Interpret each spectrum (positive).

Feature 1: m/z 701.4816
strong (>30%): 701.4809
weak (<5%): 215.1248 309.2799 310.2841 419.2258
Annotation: Tentative composition C36H70NaO11+. RT 7.5 min.

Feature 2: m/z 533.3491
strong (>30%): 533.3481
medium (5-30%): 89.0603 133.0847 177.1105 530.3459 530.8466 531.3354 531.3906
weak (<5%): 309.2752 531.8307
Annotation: Unknown. RT 6.9 min.

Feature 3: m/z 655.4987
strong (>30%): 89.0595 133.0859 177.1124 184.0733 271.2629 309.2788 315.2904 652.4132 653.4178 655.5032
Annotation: Low-mass fragments fit 133.0859 C6H13O3+, 89.0595 C4H9O2+. Possible markers: 133.0859 (polyethylene glycol unit), 89.0595 (polyethylene glycol unit). RT 6.9 min.

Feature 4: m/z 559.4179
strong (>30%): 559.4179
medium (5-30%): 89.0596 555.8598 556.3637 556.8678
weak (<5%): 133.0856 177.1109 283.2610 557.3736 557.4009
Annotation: Low-mass fragments fit 133.0856 C6H13O3+, 89.0596 C4H9O2+. Possible markers: 133.0856 (polyethylene glycol unit), 89.0596 (polyethylene glycol unit). RT 6.9 min.

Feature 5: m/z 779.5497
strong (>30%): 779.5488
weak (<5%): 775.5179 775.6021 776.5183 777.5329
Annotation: Tentative composition C39H80NaO13+. This ion alone may not settle the call. RT 7.1 min.

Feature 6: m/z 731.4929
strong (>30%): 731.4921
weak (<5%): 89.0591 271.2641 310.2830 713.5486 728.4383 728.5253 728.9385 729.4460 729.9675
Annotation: Low-mass fragments fit 89.0591 C4H9O2+. Possible markers: 89.0591 (polyethylene glycol unit). RT 7.2 min.

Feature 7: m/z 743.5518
strong (>30%): 89.0597 [C4H9O2+] 133.0848 [C6H13O3+] 743.5493 [C38H79O13+ precursor]
medium (5-30%): 117.0915 [C6H13O2+] 177.1115 [C8H17O4+] 221.1366 283.2639 285.2783 [C18H37O2+] 329.3090 483.3669
Annotation: Ion C38H79O13+, likely [M+H]+ of C38H78O13; structure open. Class: Organooxygen compounds. Confidence 0.77. RT 7.0 min.
Possible structures for C38H78O13 [M+H]+ (probability): CCCCCCCCCCCCCCOCCOCCOCCOCCOCCOCCOCCOCCOCCOCCOCCOCCO 0.46 | not listed 0.54

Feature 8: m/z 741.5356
strong (>30%): 283.2635 [C18H35O2+]
medium (5-30%): 89.0595 [C4H9O2+] 133.0850 [C6H13O3+] 284.2656 738.4766 739.4728 741.5335 [C38H77O13+ precursor]
weak (<5%): 353.2160 737.5372 738.9695
Annotation: Tentatively CCCCCCCCCCCCCCCC(=O)OCCOCCOCCOCCOCCOCCOCCOCCOCCOCCOCCO or a related isomer (C38H76O13, [M+H]+). Confidence 0.65. RT 7.3 min.
Possible structures for C38H76O13 [M+H]+ (probability): CCCCCCCCCCCCCCCC(=O)OCCOCCOCCOCCOCCOCCOCCOCCOCCOCCOCCO 0.65 | not listed 0.35

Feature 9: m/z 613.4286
strong (>30%): 613.4288 [C32H62NaO9+ precursor]
weak (<5%): 89.0602 215.1272 [C11H19O4+] 309.2780 [C20H37O2+] 310.2853 311.2916 312.2967 427.3575 [C29H47O2+] 611.3821 611.4208
Annotation: Ion C32H62NaO9+, likely [M+Na]+ of C32H62O9; structure open. Confidence 0.80. RT 7.5 min.
Possible structures for C32H62O9 [M+Na]+ (probability): CCCCCCCCC=CCCCCCCCC(=O)OCCOCCOCCOCCOCCOCCOCCO (in silico) 0.15 | CCCCCCCCC=CCCCCCCCCOCCOCC(OCCO)C1OCC(OCCO)C1OCCO 0.12 | not listed 0.73

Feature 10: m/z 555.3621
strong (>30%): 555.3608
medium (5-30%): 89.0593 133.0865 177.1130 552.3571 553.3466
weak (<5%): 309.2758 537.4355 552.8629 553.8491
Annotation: Low-mass fragments fit 89.0593 C4H9O2+. Possible markers: 89.0593 (polyethylene glycol unit). RT 6.9 min.

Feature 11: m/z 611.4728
strong (>30%): 85.1013 [C6H13+] 89.0591 [C4H9O2+] 99.1169 [C7H15+] 133.0865 [C6H13O3+] 177.1123 [C8H17O4+] 271.2627 [C17H35O2+] 309.2797 315.2885 [C19H39O3+] 415.2504 611.4722 [C32H67O10+ precursor]
Annotation: Ion C32H67O10+, likely [M+H]+ of C32H66O10; structure open. Confidence 0.86. RT 7.0 min.
Possible structures for C32H66O10 [M+H]+ (probability): CCCCCCCCCCCCCCOCCOCCOCCOCCOCCOCCOCCOCCOCCO 0.21 | not listed 0.79

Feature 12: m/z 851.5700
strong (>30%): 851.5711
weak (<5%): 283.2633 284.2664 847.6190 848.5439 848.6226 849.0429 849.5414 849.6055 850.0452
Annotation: Tentative composition C42H84NaO15+. This ion alone may not settle the call. RT 7.3 min.

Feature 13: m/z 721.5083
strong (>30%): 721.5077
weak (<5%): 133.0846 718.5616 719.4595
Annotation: Tentative composition C36H74NaO12+. This ion alone may not settle the call. RT 6.9 min.

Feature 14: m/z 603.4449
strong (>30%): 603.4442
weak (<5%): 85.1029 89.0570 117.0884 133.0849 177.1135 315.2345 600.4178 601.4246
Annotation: Tentative composition C31H64NaO9+. This ion alone may not settle the call. RT 7.2 min.

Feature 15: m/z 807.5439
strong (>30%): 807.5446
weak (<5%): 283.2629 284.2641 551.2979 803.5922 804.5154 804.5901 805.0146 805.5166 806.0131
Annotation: Tentative composition C40H80NaO14+. This ion alone may not settle the call. RT 7.3 min.

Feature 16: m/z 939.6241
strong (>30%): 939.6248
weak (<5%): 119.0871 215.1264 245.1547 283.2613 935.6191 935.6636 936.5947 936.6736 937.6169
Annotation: Tentative composition C46H92NaO17+. A better scan would help confirm this. RT 7.2 min.

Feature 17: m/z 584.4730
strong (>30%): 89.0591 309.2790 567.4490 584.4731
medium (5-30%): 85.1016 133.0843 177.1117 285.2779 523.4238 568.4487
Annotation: Tentative composition C30H66NO9+. A better scan would help confirm this. RT 7.1 min.

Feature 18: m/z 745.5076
strong (>30%): 745.5081 [C38H74NaO12+ precursor]
weak (<5%): 309.2778 [C20H37O2+] 310.2844 463.2497 [C20H40NaO10+] 483.3634 [C26H52NaO6+] 742.5599 743.4882
Annotation: Tentative composition C38H74NaO12+. Confidence 0.63. RT 7.4 min.
Possible structures for C38H74O12 [M+Na]+ (probability): CCCCCCCCC=CCCCCCCCC(=O)OCCOCCOCCOCCOCCOCCOCCOCCOCCOCCO (in silico) 0.22 | not listed 0.78

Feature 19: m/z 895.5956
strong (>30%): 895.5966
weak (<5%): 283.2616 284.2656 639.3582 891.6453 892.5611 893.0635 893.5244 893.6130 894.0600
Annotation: Tentative composition C44H88NaO16+. This ion alone may not settle the call. RT 7.3 min.

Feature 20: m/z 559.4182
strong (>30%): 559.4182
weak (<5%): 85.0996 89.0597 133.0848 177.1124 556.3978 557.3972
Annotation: Ion C29H60NaO8+, likely [M+Na]+ of C29H60O8; structure open. A better scan would help confirm this. Confidence 0.71. RT 7.3 min.
Possible structures for C29H60O8 [M+Na]+ (probability): CCCCCCCCCCCCCCCOCCOCCOCCOCCOCCOCCOCCO 0.08 | CCCCCCCCCCCCOCCOCCOCCOCCOCCCCCOCCOCCO 0.06 | not listed 0.86

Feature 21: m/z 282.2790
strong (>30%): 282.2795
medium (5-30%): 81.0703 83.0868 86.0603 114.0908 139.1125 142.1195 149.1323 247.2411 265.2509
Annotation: Probably FA 18:1 amide, C18H35NO, as [M+H]+. RT 7.1 min.

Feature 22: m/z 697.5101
strong (>30%): 283.2629 [C18H35O2+]
medium (5-30%): 133.0847 [C6H13O3+] 284.2666 697.5081 [C36H73O12+ precursor]
weak (<5%): 89.0589 [C4H9O2+] 177.1118 [C8H17O4+] 221.1369 309.2808 695.4368
Annotation: Tentative composition C36H73O12+. This ion alone may not settle the call. Confidence 0.79. RT 7.3 min.

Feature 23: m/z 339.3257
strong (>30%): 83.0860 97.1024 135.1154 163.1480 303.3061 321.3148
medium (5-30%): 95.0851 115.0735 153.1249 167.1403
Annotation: Ion formula C22H43O2+; adduct and structure open. RT 7.5 min.

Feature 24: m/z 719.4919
strong (>30%): 719.4919 [C36H72NaO12+ precursor]
weak (<5%): 283.2623 [C18H35O2+] 284.2688 463.2522 [C20H40NaO10+] 716.5397
Annotation: Tentative composition C36H72NaO12+. A better scan would help confirm this. Confidence 0.81. RT 7.3 min.
Possible structures for C36H72O12 [M+Na]+ (probability): CCCCCCCCCCCCCCCC(=O)OCCOCCOCCOCCOCCOCCOCCOCCOCCOCCO 0.26 | not listed 0.74

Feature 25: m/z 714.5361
strong (>30%): 283.2632 [C18H35O2+] 714.5367 [C36H76NO12+ precursor]
medium (5-30%): 89.0597 [C4H9O2+] 133.0856 [C6H13O3+] 177.1118 [C8H17O4+] 284.2664 463.2534 697.5090 [C36H73O12+ loss of NH3]
weak (<5%): 285.2691 653.4797 [C34H69O11+ loss of C2H7NO]
Annotation: [M+NH4]+ of C36H72O12; probably CCCCCCCCCCCCCCCC(=O)OCCOCCOCCOCCOCCOCCOCCOCCOCCOCCO or a near isomer. Class: Fatty Acyls. Confidence 0.71. RT 7.3 min.
Possible structures for C36H72O12 [M+NH4]+ (probability): CCCCCCCCCCCCCCCC(=O)OCCOCCOCCOCCOCCOCCOCCOCCOCCOCCO 0.71 | not listed 0.29

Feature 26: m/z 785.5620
strong (>30%): 283.2621 [C18H35O2+]
medium (5-30%): 89.0606 177.1097 284.2665 781.5502 782.4976 782.9990 783.5034 785.5658 [C40H81O14+ precursor]
weak (<5%): 133.0887
Annotation: Tentative composition C40H81O14+. This ion alone may not settle the call. Confidence 0.68. RT 7.3 min.

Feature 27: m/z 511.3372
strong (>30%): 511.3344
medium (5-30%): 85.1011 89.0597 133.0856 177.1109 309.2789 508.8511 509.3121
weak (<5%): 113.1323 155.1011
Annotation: Low-mass fragments fit 133.0856 C6H13O3+, 113.1323 C8H17+, 89.0597 C4H9O2+, 85.1011 C6H13+. Possible markers: 133.0856 (polyethylene glycol unit), 89.0597 (polyethylene glycol unit). Ranked ion formulas (unconfirmed): C27H47N2O7+ (score 0.26, explains 51%). RT 7.0 min.

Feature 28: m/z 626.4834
strong (>30%): 283.2634 [C18H35O2+] 626.4848 [C32H68NO10+ precursor]
medium (5-30%): 133.0857 [C6H13O3+] 284.2657 609.4564 [C32H65O10+ loss of NH3] 610.4580 623.0306 624.0316
weak (<5%): 89.0593 375.1971
Annotation: [M+NH4]+ of C32H64O10; probably CCCCCCCCCCCCCCCC(=O)OCCOCCOCCOCCOCCOCCOCCOCCO or a near isomer. Confidence 0.70. RT 7.4 min.
Possible structures for C32H64O10 [M+NH4]+ (probability): CCCCCCCCCCCCCCCC(=O)OCCOCCOCCOCCOCCOCCOCCOCCO 0.70 | not listed 0.30

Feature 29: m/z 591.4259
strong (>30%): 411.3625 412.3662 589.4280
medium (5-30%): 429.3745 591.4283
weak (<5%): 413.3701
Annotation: Ion C35H59O7+, likely [M+H]+ of C35H58O7; structure open. RT 7.1 min.

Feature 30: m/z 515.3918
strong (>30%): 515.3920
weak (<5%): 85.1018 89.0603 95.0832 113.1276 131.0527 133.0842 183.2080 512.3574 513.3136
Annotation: Tentative composition C27H56NaO7+. A better scan would help confirm this. RT 7.3 min.

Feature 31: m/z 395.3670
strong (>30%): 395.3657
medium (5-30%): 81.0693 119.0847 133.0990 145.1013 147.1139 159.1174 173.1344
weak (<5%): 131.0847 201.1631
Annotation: Tentative composition C29H47+. A better scan would help confirm this. RT 7.0 min.

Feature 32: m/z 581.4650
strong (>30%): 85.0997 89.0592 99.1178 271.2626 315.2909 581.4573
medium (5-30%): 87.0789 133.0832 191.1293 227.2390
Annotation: Tentative composition C31H65O9+. A better scan would help confirm this. RT 7.2 min.

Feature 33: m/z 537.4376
strong (>30%): 85.1003 [C6H13+] 89.0593 113.1330 [C8H17+] 133.0859 227.2367 [C15H31O+] 271.2633 [C17H35O2+]
medium (5-30%): 127.1502 177.1104 183.2106 [C13H27+] 537.4359 [C29H61O8+ precursor]
Annotation: Tentative composition C29H61O8+. This ion alone may not settle the call. Confidence 0.63. RT 7.3 min.

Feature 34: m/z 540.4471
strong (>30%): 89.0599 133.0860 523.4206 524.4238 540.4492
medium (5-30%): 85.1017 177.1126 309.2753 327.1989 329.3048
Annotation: Mass differences fit NH3 to 523.4206. Low-mass fragments fit 133.0860 C6H13O3+, 89.0599 C4H9O2+. Possible markers: 133.0860 (polyethylene glycol unit), 89.0599 (polyethylene glycol unit). RT 7.1 min.
